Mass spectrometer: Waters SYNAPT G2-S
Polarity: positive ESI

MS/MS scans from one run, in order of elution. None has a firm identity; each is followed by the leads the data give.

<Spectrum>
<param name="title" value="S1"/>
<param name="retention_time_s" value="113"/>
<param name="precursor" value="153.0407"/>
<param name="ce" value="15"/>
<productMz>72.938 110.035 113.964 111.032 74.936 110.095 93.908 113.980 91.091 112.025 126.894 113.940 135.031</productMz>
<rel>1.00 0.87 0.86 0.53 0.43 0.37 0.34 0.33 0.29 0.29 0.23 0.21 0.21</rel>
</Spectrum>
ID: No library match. Formula: undetermined. Precursor loses H2O to 135.031, C2H2O to 111.032, HNCO to 110.035.

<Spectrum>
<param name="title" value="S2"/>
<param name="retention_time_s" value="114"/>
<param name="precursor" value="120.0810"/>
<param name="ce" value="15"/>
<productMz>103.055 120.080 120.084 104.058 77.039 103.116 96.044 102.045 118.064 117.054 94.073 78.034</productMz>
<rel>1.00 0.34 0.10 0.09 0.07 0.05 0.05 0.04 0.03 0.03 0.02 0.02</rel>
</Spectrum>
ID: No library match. Formula: undetermined. Precursor loses NH3 to 103.055.

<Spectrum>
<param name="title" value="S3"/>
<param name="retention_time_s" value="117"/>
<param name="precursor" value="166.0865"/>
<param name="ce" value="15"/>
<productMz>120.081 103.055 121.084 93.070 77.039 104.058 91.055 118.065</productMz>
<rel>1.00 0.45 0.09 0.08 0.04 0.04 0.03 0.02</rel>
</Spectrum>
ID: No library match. Formula: undetermined. Precursor loses CH2O2 to 120.081.

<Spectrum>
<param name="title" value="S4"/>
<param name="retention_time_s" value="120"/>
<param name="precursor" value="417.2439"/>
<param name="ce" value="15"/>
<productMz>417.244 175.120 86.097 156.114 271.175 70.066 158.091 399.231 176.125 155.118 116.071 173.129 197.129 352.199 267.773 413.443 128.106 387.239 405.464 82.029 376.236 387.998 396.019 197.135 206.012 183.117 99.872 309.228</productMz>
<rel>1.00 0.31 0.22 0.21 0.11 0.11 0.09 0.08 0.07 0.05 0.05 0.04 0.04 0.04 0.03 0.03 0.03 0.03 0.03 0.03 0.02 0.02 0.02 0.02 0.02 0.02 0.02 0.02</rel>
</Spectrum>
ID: Ion C17H33N6O6+, likely [M+H]+ of C17H32N6O6; structure open. Likely class: Polypeptides.
Peak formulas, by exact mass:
  417.244: C17H33N6O6+ precursor
  352.199: C16H26N5O4+ (CH7NO2 lost)
  197.129: C10H17N2O2+
  175.120: C6H15N4O2+
  173.129: C8H17N2O2+
  156.114: C7H14N3O+
  155.118: C8H15N2O+
  116.071: C5H10NO2+
  86.097: C5H12N+
  82.029: C4H4NO+
  70.066: C4H8N+
Candidates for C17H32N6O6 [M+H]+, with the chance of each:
  CC(C)CC(NC(=O)CCC(N)C(=O)O)C(=O)NC(CCCN=C(N)N)C(=O)O: 0.08
  CC(=O)OCC(N)C(=O)NC(CC(C)C)C(=O)NC(CCCN=C(N)N)C(=O)O (in silico): 0.07
  CCC(C)C(NC(=O)C(N)COC(C)=O)C(=O)NC(CCCN=C(N)N)C(=O)O (in silico): 0.06
  glutamylisoleucylarginine, CCC(C)C(NC(=O)C(N)CCC(=O)O)C(=O)NC(CCCN=C(N)N)C(=O)O: 0.05
  not listed: 0.74

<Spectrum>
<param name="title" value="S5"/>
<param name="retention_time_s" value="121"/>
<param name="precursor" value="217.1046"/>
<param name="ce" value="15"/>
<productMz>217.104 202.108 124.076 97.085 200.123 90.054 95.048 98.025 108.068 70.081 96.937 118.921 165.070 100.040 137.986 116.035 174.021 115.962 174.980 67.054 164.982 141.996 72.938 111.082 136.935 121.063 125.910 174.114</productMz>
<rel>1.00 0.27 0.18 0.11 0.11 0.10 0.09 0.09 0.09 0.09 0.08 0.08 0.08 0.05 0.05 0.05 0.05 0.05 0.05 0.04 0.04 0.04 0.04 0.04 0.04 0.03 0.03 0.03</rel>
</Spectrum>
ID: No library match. Formula: undetermined.

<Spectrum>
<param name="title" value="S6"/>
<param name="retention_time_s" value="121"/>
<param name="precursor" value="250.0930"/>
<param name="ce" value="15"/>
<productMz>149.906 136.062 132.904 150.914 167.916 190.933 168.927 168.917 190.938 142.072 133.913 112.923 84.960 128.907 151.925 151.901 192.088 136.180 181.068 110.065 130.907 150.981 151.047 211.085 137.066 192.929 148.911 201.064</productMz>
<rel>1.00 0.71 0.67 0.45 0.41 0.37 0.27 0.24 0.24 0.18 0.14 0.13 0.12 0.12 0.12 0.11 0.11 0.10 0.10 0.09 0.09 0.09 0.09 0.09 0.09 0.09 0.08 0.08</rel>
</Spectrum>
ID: Ion formula probably C10H12N5O3+. This scan alone may not settle the call. Some main peaks are unassigned, so the spectrum may be mixed.

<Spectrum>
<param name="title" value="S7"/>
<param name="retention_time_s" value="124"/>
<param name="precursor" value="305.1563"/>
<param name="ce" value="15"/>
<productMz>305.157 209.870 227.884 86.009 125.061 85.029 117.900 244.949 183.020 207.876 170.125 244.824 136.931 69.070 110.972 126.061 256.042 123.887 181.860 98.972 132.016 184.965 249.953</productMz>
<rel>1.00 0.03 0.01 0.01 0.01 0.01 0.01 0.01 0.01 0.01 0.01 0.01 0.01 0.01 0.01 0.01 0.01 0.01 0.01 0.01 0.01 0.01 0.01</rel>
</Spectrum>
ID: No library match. Formula: undetermined.

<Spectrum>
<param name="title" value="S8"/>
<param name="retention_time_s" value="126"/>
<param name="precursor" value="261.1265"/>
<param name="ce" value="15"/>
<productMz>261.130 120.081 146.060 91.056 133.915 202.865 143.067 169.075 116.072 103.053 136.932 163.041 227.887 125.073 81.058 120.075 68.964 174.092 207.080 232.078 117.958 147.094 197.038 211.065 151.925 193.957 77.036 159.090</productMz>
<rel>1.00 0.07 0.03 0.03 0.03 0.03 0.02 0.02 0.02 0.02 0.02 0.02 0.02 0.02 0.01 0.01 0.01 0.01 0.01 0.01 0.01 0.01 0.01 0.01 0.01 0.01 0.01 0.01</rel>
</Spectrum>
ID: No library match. Formula: undetermined.

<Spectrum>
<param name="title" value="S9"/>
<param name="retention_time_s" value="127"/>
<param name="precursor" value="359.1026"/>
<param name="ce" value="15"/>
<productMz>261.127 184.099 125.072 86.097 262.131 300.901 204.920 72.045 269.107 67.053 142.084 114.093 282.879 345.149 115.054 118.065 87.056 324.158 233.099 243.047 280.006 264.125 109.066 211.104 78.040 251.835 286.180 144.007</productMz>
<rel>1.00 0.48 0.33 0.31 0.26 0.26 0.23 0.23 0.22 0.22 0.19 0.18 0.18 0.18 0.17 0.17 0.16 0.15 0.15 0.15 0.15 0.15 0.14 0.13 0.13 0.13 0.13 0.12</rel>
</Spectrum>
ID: Ion formula probably C11H24N2O7PS+. This scan alone may not settle the call.

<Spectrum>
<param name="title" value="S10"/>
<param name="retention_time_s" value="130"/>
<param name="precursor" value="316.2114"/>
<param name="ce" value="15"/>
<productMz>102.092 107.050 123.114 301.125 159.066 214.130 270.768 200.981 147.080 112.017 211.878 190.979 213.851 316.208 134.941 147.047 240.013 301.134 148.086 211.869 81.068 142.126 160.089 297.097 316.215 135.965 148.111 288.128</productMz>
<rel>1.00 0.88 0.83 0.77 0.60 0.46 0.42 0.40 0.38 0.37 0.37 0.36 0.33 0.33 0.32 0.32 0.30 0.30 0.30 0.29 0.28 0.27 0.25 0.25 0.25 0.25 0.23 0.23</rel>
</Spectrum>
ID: Ion formula probably C16H30NO5+. This scan alone may not settle the call. Some main peaks are unassigned, so the spectrum may be mixed.

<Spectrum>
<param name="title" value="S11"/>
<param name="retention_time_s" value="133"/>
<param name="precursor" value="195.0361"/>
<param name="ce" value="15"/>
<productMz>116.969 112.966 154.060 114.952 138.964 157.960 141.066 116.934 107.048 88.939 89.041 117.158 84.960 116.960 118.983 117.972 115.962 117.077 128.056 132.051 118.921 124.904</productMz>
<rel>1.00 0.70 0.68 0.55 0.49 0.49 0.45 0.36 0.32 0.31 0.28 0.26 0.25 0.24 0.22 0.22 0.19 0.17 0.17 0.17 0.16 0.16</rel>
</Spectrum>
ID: Likely inorganic or metal-containing ion. This scan alone may not settle the call.

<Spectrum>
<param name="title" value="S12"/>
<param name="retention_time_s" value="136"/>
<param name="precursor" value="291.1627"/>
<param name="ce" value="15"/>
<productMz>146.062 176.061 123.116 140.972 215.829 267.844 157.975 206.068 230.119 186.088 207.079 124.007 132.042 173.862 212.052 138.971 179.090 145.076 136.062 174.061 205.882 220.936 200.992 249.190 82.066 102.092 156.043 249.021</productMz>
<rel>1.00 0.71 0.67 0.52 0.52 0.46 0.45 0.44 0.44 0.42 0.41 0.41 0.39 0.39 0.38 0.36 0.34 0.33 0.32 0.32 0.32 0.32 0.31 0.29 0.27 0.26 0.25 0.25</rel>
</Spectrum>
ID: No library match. Formula: undetermined.

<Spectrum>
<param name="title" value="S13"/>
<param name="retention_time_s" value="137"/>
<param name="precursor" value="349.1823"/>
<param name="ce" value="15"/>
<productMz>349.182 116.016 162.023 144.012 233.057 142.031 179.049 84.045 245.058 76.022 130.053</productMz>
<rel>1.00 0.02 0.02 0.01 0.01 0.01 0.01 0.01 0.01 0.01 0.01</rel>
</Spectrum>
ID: Ion formula probably C14H30NaO8+. This ion alone may not settle the call.

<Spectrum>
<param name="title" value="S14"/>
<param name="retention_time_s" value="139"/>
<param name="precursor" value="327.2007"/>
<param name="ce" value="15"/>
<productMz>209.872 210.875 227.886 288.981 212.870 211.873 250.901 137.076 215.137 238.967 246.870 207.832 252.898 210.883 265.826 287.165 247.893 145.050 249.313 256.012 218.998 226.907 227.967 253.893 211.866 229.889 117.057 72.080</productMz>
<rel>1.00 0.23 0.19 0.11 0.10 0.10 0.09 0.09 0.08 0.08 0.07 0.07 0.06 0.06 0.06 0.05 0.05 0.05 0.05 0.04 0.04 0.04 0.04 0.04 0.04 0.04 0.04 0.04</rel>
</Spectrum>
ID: Ion formula probably C14H31O8+. This scan alone may not settle the call. Some main peaks are unassigned, so the spectrum may be mixed.

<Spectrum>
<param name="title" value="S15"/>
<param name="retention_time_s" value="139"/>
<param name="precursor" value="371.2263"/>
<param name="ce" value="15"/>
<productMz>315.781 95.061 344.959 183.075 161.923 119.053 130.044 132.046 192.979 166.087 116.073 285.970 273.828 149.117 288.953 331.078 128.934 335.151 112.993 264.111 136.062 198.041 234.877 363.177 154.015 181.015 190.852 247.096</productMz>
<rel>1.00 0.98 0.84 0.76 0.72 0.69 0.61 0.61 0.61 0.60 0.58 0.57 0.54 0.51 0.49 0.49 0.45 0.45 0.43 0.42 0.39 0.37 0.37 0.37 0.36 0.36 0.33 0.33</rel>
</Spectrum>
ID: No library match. Formula: undetermined.

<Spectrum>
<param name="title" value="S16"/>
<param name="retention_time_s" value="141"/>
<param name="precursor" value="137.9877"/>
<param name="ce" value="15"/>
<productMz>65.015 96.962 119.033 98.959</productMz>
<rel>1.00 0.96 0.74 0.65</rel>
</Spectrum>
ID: Likely inorganic or metal-containing ion. This scan alone may not settle the call.

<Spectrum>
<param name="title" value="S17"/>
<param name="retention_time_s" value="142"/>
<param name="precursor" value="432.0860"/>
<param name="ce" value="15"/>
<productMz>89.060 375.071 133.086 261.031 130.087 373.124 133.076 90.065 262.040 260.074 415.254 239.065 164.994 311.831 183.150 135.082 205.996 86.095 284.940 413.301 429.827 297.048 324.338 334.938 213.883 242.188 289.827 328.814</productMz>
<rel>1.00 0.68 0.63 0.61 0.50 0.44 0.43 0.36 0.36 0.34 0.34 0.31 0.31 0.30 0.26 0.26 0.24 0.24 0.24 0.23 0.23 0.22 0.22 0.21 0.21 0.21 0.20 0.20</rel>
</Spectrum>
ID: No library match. Formula: undetermined.

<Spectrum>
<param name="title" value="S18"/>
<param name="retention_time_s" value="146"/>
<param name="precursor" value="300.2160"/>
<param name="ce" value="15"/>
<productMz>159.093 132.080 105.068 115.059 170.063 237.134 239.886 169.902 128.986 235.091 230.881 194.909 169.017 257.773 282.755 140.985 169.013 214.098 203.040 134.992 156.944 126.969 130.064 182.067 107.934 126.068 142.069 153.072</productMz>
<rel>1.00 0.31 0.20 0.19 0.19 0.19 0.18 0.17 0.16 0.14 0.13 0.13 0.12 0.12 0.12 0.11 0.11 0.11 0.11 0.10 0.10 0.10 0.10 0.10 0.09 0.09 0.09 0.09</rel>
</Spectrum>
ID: Ion formula probably C16H30NO4+. This scan alone may not settle the call. Some main peaks are unassigned, so the spectrum may be mixed.

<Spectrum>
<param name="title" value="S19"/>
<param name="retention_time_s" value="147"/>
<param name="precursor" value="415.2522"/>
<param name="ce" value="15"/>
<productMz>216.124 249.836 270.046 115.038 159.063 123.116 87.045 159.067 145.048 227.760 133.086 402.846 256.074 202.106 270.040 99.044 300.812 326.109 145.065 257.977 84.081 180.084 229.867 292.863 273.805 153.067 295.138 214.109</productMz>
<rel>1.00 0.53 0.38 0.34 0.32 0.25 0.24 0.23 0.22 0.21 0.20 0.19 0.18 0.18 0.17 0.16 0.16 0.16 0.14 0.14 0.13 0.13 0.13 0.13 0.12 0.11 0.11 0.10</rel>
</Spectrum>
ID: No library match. Formula: undetermined.
